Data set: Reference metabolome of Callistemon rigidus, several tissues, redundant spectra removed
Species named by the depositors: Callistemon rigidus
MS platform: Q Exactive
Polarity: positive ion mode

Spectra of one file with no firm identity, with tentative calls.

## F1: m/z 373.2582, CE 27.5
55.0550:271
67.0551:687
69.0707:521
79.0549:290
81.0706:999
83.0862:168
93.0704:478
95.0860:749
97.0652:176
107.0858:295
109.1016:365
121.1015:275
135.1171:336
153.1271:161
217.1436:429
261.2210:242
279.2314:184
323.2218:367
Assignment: Ion C20H37O6+, likely [M+H]+ of C20H36O6; structure open. Class: Fatty Acyls.
Fragment ions: 55.0550 = C4H7+; 67.0551 = C5H7+; 69.0707 = C5H9+; 79.0549 = C6H7+; 81.0706 = C6H9+; 83.0862 = C6H11+; 93.0704 = C7H9+; 95.0860 = C7H11+; 97.0652 = C6H9O+; 107.0858 = C8H11+; 109.1016 = C8H13+; 121.1015 = C9H13+; 135.1171 = C10H15+; 153.1271 = C10H17O+; 217.1436 = C11H21O4+; 261.2210 = C18H29O+; 279.2314 = C18H31O2+ (loss of C2H6O4); 323.2218 = C19H31O4+ (loss of CH6O2)

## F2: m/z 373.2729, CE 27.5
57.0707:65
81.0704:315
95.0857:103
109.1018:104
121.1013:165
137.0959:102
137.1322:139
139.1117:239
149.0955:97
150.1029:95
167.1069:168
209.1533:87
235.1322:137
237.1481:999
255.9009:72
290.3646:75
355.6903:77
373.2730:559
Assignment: Ion C24H37O3+, likely [M+H]+ of C24H36O3; structure open.
Fragment ions: 57.0707 = C4H9+; 81.0704 = C6H9+; 95.0857 = C7H11+; 109.1018 = C8H13+; 121.1013 = C9H13+; 137.0959 = C9H13O+; 137.1322 = C10H17+; 139.1117 = C9H15O+; 149.0955 = C10H13O+; 167.1069 = C10H15O2+; 209.1533 = C13H21O2+; 237.1481 = C14H21O3+; 373.2730 = precursor

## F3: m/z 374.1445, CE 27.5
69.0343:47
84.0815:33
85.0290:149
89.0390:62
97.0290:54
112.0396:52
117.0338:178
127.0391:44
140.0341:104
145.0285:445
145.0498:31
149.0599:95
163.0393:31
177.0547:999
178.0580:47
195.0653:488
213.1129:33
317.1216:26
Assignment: [M+NH4]+ of C16H20O9; a weak lead is COc1cc(C=CC(=O)O)ccc1OC1OC(CO)C(O)C(O)C1O or something close to it. Class: Organooxygen compounds.
Fragment ions: 69.0343 = C4H5O+; 85.0290 = C4H5O2+; 89.0390 = C7H5+; 97.0290 = C5H5O2+; 117.0338 = C8H5O+; 127.0391 = C6H7O3+; 145.0285 = C9H5O2+; 149.0599 = C9H9O2+; 177.0547 = C10H9O3+; 195.0653 = C10H11O4+
Candidates for C16H20O9 [M+NH4]+, with the chance of each: COc1cc(C=CC(=O)O)ccc1OC1OC(CO)C(O)C(O)C1O, p=0.60; Feruloyl Hexoside, COc1cc(C=CC(=O)OC2OC(CO)C(O)C(O)C2O)ccc1O, p=0.12; other, p=0.28

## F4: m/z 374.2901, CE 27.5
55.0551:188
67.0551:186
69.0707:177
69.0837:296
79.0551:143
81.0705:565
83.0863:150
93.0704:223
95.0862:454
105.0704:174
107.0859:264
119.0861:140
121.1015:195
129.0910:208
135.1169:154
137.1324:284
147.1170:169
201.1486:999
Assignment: Ion C20H40NO5+, likely [M+NH4]+ of C20H36O5; structure open.
Fragment ions: 55.0551 = C4H7+; 67.0551 = C5H7+; 69.0707 = C5H9+; 79.0551 = C6H7+; 81.0705 = C6H9+; 83.0863 = C6H11+; 93.0704 = C7H9+; 95.0862 = C7H11+; 105.0704 = C8H9+; 107.0859 = C8H11+; 119.0861 = C9H11+; 121.1015 = C9H13+; 129.0910 = C7H13O2+; 135.1169 = C10H15+; 137.1324 = C10H17+; 147.1170 = C11H15+; 201.1486 = C11H21O3+

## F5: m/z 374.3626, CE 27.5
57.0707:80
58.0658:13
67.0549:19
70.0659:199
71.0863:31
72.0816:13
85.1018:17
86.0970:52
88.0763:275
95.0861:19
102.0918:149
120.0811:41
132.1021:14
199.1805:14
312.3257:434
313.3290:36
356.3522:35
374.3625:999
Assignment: [M+H]+ of C22H47NO3; a weak lead is 2-[hexadecyl-[2-(2-hydroxyethoxy)ethyl]amino]ethanol, CCCCCCCCCCCCCCCCN(CCO)CCOCCO or something close to it.
Fragment ions: 57.0707 = C4H9+; 67.0549 = C5H7+; 70.0659 = C4H8N+; 71.0863 = C5H11+; 86.0970 = C5H12N+; 88.0763 = C4H10NO+; 95.0861 = C7H11+; 102.0918 = C5H12NO+; 312.3257 = C20H42NO+ (loss of C2H6O2); 356.3522 = C22H46NO2+ (loss of H2O); 374.3625 = precursor
Candidates for C22H47NO3 [M+H]+, with the chance of each: 2-[hexadecyl-[2-(2-hydroxyethoxy)ethyl]amino]ethanol, CCCCCCCCCCCCCCCCN(CCO)CCOCCO, p=0.60; other, p=0.40

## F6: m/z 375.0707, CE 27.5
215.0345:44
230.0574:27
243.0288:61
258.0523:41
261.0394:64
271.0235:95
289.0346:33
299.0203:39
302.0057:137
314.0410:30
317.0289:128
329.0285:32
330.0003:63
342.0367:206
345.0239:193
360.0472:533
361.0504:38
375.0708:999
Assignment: [M+H]+ of C18H14O9; a weak lead is COc1cc2c(=O)oc3c(OC)c(OC)c(O)c4c(=O)oc(c1OC)c2c34 or something close to it. Class: Tannins.
Fragment ions: 215.0345 = C12H7O4+; 243.0288 = C13H7O5+; 261.0394 = C13H9O6+; 289.0346 = C14H9O7+ (loss of C4H6O2); 317.0289 = C15H9O8+ (loss of C3H6O); 329.0285 = C16H9O8+ (loss of C2H6O); 342.0367 = C17H10O8+•; 345.0239 = C16H9O9+ (loss of C2H6); 360.0472 = C17H12O9+•; 375.0708 = precursor

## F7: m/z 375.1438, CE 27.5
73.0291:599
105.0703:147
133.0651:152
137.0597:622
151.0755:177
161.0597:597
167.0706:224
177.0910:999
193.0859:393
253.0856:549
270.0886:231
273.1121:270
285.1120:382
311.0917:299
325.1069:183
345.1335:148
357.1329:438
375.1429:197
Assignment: [M+H]+ of C20H22O7; a weak lead is COc1cc(C2Oc3c(OC)cc(C(=O)CCO)cc3C2CO)ccc1O or something close to it.
Fragment ions: 73.0291 = C3H5O2+; 105.0703 = C8H9+; 133.0651 = C9H9O+; 137.0597 = C8H9O2+; 151.0755 = C9H11O2+; 161.0597 = C10H9O2+; 167.0706 = C9H11O3+; 177.0910 = C11H13O2+; 193.0859 = C11H13O3+; 253.0856 = C16H13O3+; 270.0886 = C16H14O4+•; 273.1121 = C16H17O4+; 285.1120 = C17H17O4+ (loss of C3H6O3); 311.0917 = C18H15O5+ (loss of C2H8O2); 325.1069 = C19H17O5+ (loss of CH6O2); 345.1335 = C19H21O6+ (loss of CH2O); 357.1329 = C20H21O6+ (loss of H2O); 375.1429 = precursor
Candidates for C20H22O7 [M+H]+, with the chance of each: COc1cc(C2Oc3c(OC)cc(C(=O)CCO)cc3C2CO)ccc1O, p=0.36; other, p=0.64

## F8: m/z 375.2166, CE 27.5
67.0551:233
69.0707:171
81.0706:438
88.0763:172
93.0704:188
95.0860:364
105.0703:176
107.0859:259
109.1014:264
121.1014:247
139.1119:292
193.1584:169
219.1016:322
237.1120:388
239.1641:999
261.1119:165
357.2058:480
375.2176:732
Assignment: Losses from the precursor: H2O to 357.2058. Low-mass fragments fit 139.1119 C9H15O+, 121.1014 C9H13+, 109.1014 C8H13+, 107.0859 C8H11+, 105.0703 C8H9+, 95.0860 C7H11+, 93.0704 C7H9+, 88.0763 C4H10NO+.

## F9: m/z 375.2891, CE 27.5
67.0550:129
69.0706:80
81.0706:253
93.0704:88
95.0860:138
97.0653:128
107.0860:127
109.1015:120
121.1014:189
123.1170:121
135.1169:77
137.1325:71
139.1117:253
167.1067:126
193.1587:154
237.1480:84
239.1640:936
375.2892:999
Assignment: Ion C24H39O3+, likely [M+H]+ of C24H38O3; structure open. Class: Prenol lipids.
Fragment ions: 67.0550 = C5H7+; 69.0706 = C5H9+; 81.0706 = C6H9+; 93.0704 = C7H9+; 95.0860 = C7H11+; 97.0653 = C6H9O+; 107.0860 = C8H11+; 109.1015 = C8H13+; 121.1014 = C9H13+; 123.1170 = C9H15+; 135.1169 = C10H15+; 137.1325 = C10H17+; 139.1117 = C9H15O+; 167.1067 = C10H15O2+; 193.1587 = C13H21O+; 237.1480 = C14H21O3+; 239.1640 = C14H23O3+; 375.2892 = precursor

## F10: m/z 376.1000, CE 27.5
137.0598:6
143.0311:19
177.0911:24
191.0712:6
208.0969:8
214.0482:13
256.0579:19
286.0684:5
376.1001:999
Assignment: Ranked ion formulas (unconfirmed): C16H19NNaO8+ 0.63. If right, neutral C16H19NO8, [M+Na]+. Under C16H19NNaO8+: peaks explained: 286.0684 C13H13NNaO5+, 256.0579 C12H11NNaO4+, 214.0482 C10H9NNaO3+, 208.0969 C11H14NO3+, 191.0712 C11H11O3+, 177.0911 C11H13O2+, 143.0311 C4H8NaO4+, 137.0598 C8H9O2+. Losses from the precursor: C6H10O5 to 214.0482.

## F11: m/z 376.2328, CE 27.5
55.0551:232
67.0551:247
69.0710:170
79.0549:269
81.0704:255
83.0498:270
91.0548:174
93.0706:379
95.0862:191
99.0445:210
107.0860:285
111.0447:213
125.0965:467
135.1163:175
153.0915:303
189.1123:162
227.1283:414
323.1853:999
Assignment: Ion formula probably C18H34NO7+.
Fragment ions: 55.0551 = C4H7+; 67.0551 = C5H7+; 69.0710 = C5H9+; 79.0549 = C6H7+; 81.0704 = C6H9+; 83.0498 = C5H7O+; 91.0548 = C7H7+; 93.0706 = C7H9+; 95.0862 = C7H11+; 99.0445 = C5H7O2+; 107.0860 = C8H11+; 111.0447 = C6H7O2+; 125.0965 = C8H13O+; 135.1163 = C10H15+; 153.0915 = C9H13O2+; 189.1123 = C9H17O4+; 227.1283 = C12H19O4+; 323.1853 = C18H27O5+ (loss of 2 H2O + NH3)

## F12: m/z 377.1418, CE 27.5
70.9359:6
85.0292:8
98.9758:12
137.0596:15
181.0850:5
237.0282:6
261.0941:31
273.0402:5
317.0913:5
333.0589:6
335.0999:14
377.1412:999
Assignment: Ion formula probably C14H26NaO10+.

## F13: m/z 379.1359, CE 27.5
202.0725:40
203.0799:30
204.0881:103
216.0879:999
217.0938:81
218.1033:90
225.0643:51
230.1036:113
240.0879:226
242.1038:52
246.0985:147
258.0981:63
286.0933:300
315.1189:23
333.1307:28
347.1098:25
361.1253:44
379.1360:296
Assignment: Ion C15H19N6O6+, likely [M+H]+ of C15H18N6O6; structure open.
Fragment ions: 202.0725 = C9H8N5O+; 204.0881 = C9H10N5O+; 216.0879 = C10H10N5O+; 230.1036 = C11H12N5O+; 242.1038 = C12H12N5O+; 286.0933 = C13H12N5O3+ (loss of C2H7NO3); 361.1253 = C15H17N6O5+ (loss of H2O); 379.1360 = precursor
Candidates for C15H18N6O6 [M+H]+, with the chance of each: COC(=O)NC(C(=O)O)C(O)Cc1c(C)nc2n(C)c3nc[nH]c3c(=O)n12 (in silico), p=0.22; other, p=0.78

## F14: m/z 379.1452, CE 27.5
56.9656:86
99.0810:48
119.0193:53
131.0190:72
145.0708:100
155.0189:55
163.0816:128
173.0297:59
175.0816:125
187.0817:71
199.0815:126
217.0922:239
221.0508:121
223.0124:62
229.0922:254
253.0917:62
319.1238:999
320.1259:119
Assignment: Losses from the precursor: C2H4O2 to 319.1238, C6H10O5 to 217.0922, C6H12O6 to 199.0815.

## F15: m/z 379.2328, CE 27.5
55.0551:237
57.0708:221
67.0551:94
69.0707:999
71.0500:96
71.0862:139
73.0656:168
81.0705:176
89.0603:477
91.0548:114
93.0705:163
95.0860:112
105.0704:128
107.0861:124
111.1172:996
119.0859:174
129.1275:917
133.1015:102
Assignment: Ion C18H35O8+, likely [M+H]+ of C18H34O8; structure open.
Fragment ions: 55.0551 = C4H7+; 57.0708 = C4H9+; 67.0551 = C5H7+; 69.0707 = C5H9+; 71.0500 = C4H7O+; 71.0862 = C5H11+; 73.0656 = C4H9O+; 81.0705 = C6H9+; 89.0603 = C4H9O2+; 91.0548 = C7H7+; 93.0705 = C7H9+; 95.0860 = C7H11+; 105.0704 = C8H9+; 107.0861 = C8H11+; 111.1172 = C8H15+; 119.0859 = C9H11+; 129.1275 = C8H17O+; 133.1015 = C10H13+

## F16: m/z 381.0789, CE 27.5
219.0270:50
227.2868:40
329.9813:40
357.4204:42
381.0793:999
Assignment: Ion formula probably C15H18NaO10+.

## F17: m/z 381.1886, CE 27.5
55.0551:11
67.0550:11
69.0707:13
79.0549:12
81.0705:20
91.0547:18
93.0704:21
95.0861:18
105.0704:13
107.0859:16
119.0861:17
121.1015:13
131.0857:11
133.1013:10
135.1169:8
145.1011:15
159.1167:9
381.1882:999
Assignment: Ion formula probably C18H30NaO7+. This spectrum alone may not be enough to confirm it.
Fragment ions: 55.0551 = C4H7+; 67.0550 = C5H7+; 69.0707 = C5H9+; 79.0549 = C6H7+; 81.0705 = C6H9+; 91.0547 = C7H7+; 93.0704 = C7H9+; 95.0861 = C7H11+; 105.0704 = C8H9+; 107.0859 = C8H11+; 119.0861 = C9H11+; 121.1015 = C9H13+; 131.0857 = C10H11+; 133.1013 = C10H13+; 135.1169 = C10H15+; 145.1011 = C11H13+; 159.1167 = C12H15+; 381.1882 = precursor

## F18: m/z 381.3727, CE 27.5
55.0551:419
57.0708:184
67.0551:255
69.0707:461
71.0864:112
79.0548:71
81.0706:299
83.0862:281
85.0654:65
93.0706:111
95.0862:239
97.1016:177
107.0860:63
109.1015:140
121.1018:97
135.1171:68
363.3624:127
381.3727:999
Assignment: Ion C25H49O2+, likely [M+H]+ of C25H48O2; structure open.
Fragment ions: 55.0551 = C4H7+; 57.0708 = C4H9+; 67.0551 = C5H7+; 69.0707 = C5H9+; 71.0864 = C5H11+; 79.0548 = C6H7+; 81.0706 = C6H9+; 83.0862 = C6H11+; 85.0654 = C5H9O+; 93.0706 = C7H9+; 95.0862 = C7H11+; 97.1016 = C7H13+; 107.0860 = C8H11+; 109.1015 = C8H13+; 121.1018 = C9H13+; 135.1171 = C10H15+; 363.3624 = C25H47O+ (loss of H2O); 381.3727 = precursor

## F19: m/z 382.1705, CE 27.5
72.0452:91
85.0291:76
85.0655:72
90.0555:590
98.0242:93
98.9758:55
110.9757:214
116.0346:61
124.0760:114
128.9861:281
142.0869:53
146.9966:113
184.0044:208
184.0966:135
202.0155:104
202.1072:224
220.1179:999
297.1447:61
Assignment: [M+H]+ of C15H27NO10; a weak lead is CC(C)(COC1OC(CO)C(O)C(O)C1O)C(O)C(=O)NCCC(=O)O or something close to it. Class: Fatty Acyls.
Fragment ions: 72.0452 = C3H6NO+; 85.0291 = C4H5O2+; 85.0655 = C5H9O+; 90.0555 = C3H8NO2+; 98.0242 = C4H4NO2+; 116.0346 = C4H6NO3+; 124.0760 = C7H10NO+; 142.0869 = C7H12NO2+; 184.0966 = C9H14NO3+; 202.1072 = C9H16NO4+; 220.1179 = C9H18NO5+
Candidates for C15H27NO10 [M+H]+, with the chance of each: CC(C)(COC1OC(CO)C(O)C(O)C1O)C(O)C(=O)NCCC(=O)O, p=0.21; other, p=0.79

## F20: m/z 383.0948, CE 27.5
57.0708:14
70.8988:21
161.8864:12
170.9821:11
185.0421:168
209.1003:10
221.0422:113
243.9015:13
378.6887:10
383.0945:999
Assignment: Ion formula probably C15H20NaO10+.
Fragment ions: 57.0708 = C4H9+; 185.0421 = C6H10NaO5+; 221.0422 = C9H10NaO5+; 383.0945 = precursor
Candidates for C15H20O10 [M+Na]+, with the chance of each: Glucosyringic acid, COc1cc(C(=O)O)cc(OC)c1OC1OC(CO)C(O)C(O)C1O, p=0.07; COc1cc(C(=O)OC2OC(CO)C(O)C(O)C2O)cc(O)c1OC, p=0.06; Benzoic acid + 1O, 2MeO, O-Hex, COc1cc(C(=O)OC2OC(CO)C(O)C(O)C2O)cc(OC)c1O, p=0.06; COc1cc(C(=O)O)cc(CO)c1OC1OC(CO)C(O)C(O)C1O, p=0.06; COc1cc(C(=O)O)c(OC)cc1OC1OC(CO)C(O)C(O)C1O (in silico), p=0.05; other, p=0.70

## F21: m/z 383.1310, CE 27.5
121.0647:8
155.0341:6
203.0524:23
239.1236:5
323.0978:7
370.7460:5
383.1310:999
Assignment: Ion formula probably C16H24NaO9+.
Fragment ions: 121.0647 = C8H9O+; 155.0341 = C7H7O4+; 203.0524 = C6H12NaO6+; 383.1310 = precursor

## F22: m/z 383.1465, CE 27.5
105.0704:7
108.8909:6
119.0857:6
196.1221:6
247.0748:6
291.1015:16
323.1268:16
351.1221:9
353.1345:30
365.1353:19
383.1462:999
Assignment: The ion is C20H24NaO6+.
Fragment ions: 105.0704 = C8H9+; 119.0857 = C9H11+; 247.0748 = C17H11O2+; 291.1015 = C19H15O3+ (loss of CH9NaO3); 323.1268 = C18H20NaO4+ (loss of C2H4O2); 351.1221 = C19H20NaO5+ (loss of CH4O); 365.1353 = C20H22NaO5+ (loss of H2O); 383.1462 = precursor

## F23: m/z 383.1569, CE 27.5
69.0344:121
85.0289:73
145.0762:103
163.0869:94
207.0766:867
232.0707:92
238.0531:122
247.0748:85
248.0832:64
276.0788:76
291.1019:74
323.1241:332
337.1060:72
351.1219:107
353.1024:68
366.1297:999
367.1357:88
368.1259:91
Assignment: Ranked ion formulas (unconfirmed): C16H23N4O7+ 0.20. Losses from the precursor: NH3 to 366.1297. Low-mass fragments fit 145.0762 C9H9N2+, 85.0289 C4H5O2+.

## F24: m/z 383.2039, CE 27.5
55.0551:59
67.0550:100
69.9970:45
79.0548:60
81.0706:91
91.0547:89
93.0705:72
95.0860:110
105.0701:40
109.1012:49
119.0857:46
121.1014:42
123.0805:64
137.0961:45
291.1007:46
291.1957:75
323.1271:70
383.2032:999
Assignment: Low-mass fragments fit 137.0961 C9H13O+, 123.0805 C8H11O+, 121.1014 C9H13+, 119.0857 C9H11+, 109.1012 C8H13+, 105.0701 C8H9+, 95.0860 C7H11+, 93.0705 C7H9+, 91.0547 C7H7+, 79.0548 C6H7+. Commonly read as 91.0547 (benzyl or tropylium), though other structures fit.

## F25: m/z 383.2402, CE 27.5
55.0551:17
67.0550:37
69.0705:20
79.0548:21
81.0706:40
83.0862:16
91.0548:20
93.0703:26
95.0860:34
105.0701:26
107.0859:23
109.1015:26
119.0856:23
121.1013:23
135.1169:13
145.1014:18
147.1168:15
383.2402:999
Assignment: Low-mass fragments fit 147.1168 C11H15+, 145.1014 C11H13+, 135.1169 C10H15+, 121.1013 C9H13+, 119.0856 C9H11+, 109.1015 C8H13+, 107.0859 C8H11+, 105.0701 C8H9+, 95.0860 C7H11+, 93.0703 C7H9+, 91.0548 C7H7+, 83.0862 C6H11+, 79.0548 C6H7+, 69.0705 C5H9+. Commonly read as 91.0548 (benzyl or tropylium), though other structures fit.
